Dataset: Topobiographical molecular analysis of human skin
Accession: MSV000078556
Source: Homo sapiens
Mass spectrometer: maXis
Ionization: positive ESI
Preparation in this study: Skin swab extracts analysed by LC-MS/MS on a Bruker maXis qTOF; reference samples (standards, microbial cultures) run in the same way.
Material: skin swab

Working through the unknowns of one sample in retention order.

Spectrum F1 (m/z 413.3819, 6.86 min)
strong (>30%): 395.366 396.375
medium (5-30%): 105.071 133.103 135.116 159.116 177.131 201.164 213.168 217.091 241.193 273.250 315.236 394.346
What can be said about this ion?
Tentative composition C29H49O+. (p = 0.58).
Annotated peaks: 395.366 C29H47+ (loss of H2O); 241.193 C18H25+ (loss of C11H24O); 201.164 C15H21+; 159.116 C12H15+; 135.116 C10H15+; 105.071 C8H9+

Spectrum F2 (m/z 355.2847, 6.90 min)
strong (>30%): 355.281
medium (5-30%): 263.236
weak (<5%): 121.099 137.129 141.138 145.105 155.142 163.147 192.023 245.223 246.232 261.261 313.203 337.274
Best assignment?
Likely the lipid MG 18:2 (C21H38O4, [M+H]+).

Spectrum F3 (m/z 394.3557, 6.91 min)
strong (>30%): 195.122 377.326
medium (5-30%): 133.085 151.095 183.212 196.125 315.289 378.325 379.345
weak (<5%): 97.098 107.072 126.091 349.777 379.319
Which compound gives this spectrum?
Likely formula C21H44O5 ([M+NH4]+, ion C21H48NO5+). (p = 0.76).
Chance of each structure for C21H44O5 [M+NH4]+: 2-[2-[2-(2-tridecoxyethoxy)ethoxy]ethoxy]ethanol, CCCCCCCCCCCCCOCCOCCOCCOCCO (10%); not listed (90%)
Annotated peaks: 377.326 C21H45O5+ (loss of NH3); 315.289 C19H39O3+ (loss of C2H9NO2); 195.122 C8H19O5+ (loss of C13H29N); 151.095 C6H15O4+

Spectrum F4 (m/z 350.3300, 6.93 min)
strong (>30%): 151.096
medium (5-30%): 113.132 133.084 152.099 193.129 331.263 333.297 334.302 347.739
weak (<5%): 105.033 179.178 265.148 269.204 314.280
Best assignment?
Tentatively 2-[2-(2-tridecoxyethoxy)ethoxy]ethanol, CCCCCCCCCCCCCOCCOCCOCCO or a related isomer (C19H40O4, [M+NH4]+). (p = 0.50).
Chance of each structure for C19H40O4 [M+NH4]+: 2-[2-(2-tridecoxyethoxy)ethoxy]ethanol, CCCCCCCCCCCCCOCCOCCOCCO (22%); not listed (78%)
Annotated peaks: 333.297 C19H41O4+ (loss of NH3); 179.178 C13H23+ (loss of C6H21NO4); 151.096 C6H15O4+ (loss of C13H29N); 113.132 C8H17+

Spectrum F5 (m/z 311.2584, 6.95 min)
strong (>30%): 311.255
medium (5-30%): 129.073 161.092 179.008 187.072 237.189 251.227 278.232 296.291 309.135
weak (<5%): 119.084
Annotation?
Tentative composition C19H35O3+. This scan alone may not settle the call.

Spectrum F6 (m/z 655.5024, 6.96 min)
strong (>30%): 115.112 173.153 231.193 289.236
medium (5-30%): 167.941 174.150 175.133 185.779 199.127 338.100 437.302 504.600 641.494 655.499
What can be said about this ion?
Likely formula C34H70O11 ([M+H]+, ion C34H71O11+). Likely class: Organooxygen compounds. This scan alone may not settle the call. (p = 0.78).
Chance of each structure for C34H70O11 [M+H]+: CCCCOC(C)COC(C)COC(C)COC(C)COC(C)COC(C)COC(C)COC(C)COC(C)COC(C)CO (19%); CCCCOCC(C)OCC(C)OCC(C)OCC(C)OCC(C)OCC(C)OCC(C)OCC(C)OCC(C)OCC(C)O (in silico) (5%); not listed (76%)
Annotated peaks: 655.499 C34H71O11+ precursor; 289.236 C16H33O4+; 231.193 C13H27O3+; 175.133 C9H19O3+; 173.153 C10H21O2+; 115.112 C7H15O+

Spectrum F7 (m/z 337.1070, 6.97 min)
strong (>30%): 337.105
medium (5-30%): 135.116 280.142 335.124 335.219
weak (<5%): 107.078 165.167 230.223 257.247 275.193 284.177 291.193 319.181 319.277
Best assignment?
Tentative composition C18H18NaO5+. Another ion of the same compound would help confirm this.

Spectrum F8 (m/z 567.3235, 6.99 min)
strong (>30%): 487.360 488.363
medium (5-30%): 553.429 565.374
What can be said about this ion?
Tentatively CCCCCCCCCCCCCOCCOCCOCCOCCOCCOCCOS(=O)(=O)O or a related isomer (C25H52O10S, [M+Na]+). Likely class: Organic sulfuric acids and derivatives. (p = 0.63).
Chance of each structure for C25H52O10S [M+Na]+: CCCCCCCCCCCCCOCCOCCOCCOCCOCCOCCOS(=O)(=O)O (63%); not listed (37%)
Annotated peaks: 487.360 C25H52NaO7+ (loss of SO3)
